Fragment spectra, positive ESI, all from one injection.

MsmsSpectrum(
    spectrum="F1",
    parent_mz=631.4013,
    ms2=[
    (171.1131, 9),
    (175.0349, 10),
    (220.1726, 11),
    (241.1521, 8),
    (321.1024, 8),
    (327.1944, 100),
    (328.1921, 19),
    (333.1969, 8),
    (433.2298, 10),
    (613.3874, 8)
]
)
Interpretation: No annotation. Observed at 5.9 min.

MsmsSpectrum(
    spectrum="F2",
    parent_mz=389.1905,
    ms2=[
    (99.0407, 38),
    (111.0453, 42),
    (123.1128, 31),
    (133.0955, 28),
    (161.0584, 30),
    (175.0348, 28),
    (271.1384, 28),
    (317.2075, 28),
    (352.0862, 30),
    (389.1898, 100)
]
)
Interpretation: Best ion formula, uncertain: C20H30NaO6+. Another ion of the same compound would help confirm this. Much of the strong signal is not assigned to this ion. Observed at 3.5 min.

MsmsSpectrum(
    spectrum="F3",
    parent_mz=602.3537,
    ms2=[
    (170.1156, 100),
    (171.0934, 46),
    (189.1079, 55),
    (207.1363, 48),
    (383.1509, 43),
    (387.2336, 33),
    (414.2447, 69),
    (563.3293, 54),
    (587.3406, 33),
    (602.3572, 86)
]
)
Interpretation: Best ion formula, uncertain: C30H52NO11+. Another ion of the same compound would help confirm this. Observed at 4.9 min.

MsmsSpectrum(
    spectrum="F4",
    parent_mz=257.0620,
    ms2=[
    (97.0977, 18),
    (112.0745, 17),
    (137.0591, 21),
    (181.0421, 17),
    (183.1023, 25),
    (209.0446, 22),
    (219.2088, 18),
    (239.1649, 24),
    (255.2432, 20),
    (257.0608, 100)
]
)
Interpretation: Unknown. Observed at 2.4 min.

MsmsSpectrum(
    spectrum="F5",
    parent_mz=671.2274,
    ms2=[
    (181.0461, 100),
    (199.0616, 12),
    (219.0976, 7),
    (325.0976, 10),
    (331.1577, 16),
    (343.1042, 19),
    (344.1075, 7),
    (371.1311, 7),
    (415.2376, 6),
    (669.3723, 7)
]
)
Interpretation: Best ion formula, uncertain: C34H39O14+. This scan alone may not settle the call. Much of the strong signal is not assigned to this ion. Observed at 3.5 min.

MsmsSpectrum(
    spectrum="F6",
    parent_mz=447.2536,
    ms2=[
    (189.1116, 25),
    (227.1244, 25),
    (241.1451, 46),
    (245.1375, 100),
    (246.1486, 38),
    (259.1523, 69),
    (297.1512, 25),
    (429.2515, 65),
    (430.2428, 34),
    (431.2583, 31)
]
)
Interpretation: No confident match or formula. Observed at 4.5 min.

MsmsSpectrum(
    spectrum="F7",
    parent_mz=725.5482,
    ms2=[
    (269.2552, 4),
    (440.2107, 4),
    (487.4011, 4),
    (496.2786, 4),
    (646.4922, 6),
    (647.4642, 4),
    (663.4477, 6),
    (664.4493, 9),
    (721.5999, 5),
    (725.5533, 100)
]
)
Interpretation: No confident match or formula. Observed at 9.5 min.

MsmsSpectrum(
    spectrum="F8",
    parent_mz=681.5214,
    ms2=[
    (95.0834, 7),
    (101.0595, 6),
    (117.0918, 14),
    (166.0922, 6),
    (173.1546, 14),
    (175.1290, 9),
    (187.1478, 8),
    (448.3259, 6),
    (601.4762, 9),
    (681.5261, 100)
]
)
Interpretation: Fragments with one fitting formula: 173.1546 C10H21O2+, 117.0918 C6H13O2+. Observed at 9.5 min.

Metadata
Sample origin: Homo sapiens
Mass spectrometer: maXis
Preparation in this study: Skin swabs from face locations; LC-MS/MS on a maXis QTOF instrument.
Material: facial skin swab
Time: day 1, 0 hours after first use
Treatment: Colgate facial cleanser
Data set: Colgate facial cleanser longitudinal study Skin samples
